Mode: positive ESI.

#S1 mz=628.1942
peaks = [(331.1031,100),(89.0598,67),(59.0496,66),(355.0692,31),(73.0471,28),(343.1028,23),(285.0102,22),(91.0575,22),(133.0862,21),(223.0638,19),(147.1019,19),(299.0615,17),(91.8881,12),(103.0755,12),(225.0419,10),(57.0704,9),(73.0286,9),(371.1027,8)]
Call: Reads as siloxane background ion. This scan alone may not settle the call. Observed at 7.3 min.

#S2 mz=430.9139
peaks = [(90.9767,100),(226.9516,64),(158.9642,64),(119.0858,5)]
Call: Probably not a sample metabolite as such: salt cluster ion, C6H6O12Na7+. Observed at 7.1 min.

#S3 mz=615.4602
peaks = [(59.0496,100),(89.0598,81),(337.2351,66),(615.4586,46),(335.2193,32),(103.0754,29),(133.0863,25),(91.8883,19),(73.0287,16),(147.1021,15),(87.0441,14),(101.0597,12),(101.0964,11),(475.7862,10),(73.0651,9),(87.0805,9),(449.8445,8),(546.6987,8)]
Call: Ion formula probably C36H64NaO6+. This scan alone may not settle the call. Observed at 7.2 min.
Peak formulas, by exact mass: 59.0496 C3H7O+; 73.0287 C3H5O2+; 73.0651 C4H9O+; 87.0441 C4H7O2+; 87.0805 C5H11O+; 101.0597 C5H9O2+; 101.0964 C6H13O+; 103.0754 C5H11O2+; 147.1021 C7H15O3+; 335.2193 C18H32NaO4+; 337.2351 C18H34NaO4+; 615.4586 C36H64NaO6+ (precursor)

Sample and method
Sample origin: Homo sapiens
Mass spectrometer: Q Exactive
Study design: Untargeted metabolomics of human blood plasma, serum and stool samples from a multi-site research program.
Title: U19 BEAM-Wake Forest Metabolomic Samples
